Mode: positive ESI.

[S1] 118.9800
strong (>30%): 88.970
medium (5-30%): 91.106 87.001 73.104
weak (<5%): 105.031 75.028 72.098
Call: Reads as inorganic or metal-containing ion. This scan alone may not settle the call. Retention 11.1 min.

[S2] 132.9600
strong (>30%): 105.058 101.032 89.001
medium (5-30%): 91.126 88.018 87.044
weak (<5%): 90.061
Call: Reads as inorganic or metal-containing ion. This scan alone may not settle the call. Retention 11.1 min.

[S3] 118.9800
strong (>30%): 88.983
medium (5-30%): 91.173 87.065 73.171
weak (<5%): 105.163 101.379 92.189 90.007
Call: Reads as inorganic or metal-containing ion. This scan alone may not settle the call. Retention 10.8 min.

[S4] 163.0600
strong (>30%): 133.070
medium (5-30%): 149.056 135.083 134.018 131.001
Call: Best ion formula, uncertain: C6H11O5+. This scan alone may not settle the call. Much of the strong signal is not assigned to this ion. Retention 10.9 min.

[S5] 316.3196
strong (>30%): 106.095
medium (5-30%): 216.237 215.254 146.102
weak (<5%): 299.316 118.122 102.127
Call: Best ion formula, uncertain: C19H42NO2+. This scan alone may not settle the call. Much of the strong signal is not assigned to this ion. Retention 11.3 min.

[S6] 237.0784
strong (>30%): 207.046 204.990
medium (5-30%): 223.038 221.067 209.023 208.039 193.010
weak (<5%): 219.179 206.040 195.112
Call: Reads as siloxane background ion. This scan alone may not settle the call. Retention 11.5 min.

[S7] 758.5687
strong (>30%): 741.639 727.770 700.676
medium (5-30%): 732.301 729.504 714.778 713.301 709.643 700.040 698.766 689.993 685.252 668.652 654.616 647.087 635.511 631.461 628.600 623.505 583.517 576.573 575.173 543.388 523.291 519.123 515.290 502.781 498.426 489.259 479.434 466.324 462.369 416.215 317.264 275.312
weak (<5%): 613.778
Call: Best ion formula, uncertain: C42H81NO8P+. This scan alone may not settle the call. Retention 11.7 min.

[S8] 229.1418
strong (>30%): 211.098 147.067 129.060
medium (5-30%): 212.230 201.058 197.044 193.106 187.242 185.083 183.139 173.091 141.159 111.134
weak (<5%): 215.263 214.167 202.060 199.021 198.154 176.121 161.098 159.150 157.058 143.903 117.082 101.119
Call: Best ion formula, uncertain: C12H21O4+. This scan alone may not settle the call. Much of the strong signal is not assigned to this ion. Retention 10.9 min.

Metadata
Sample origin: Homo sapiens
Mass spectrometer: LTQ Orbitrap Velos (Thermo Scientific)
This injection: material: maternal plasma
Dataset: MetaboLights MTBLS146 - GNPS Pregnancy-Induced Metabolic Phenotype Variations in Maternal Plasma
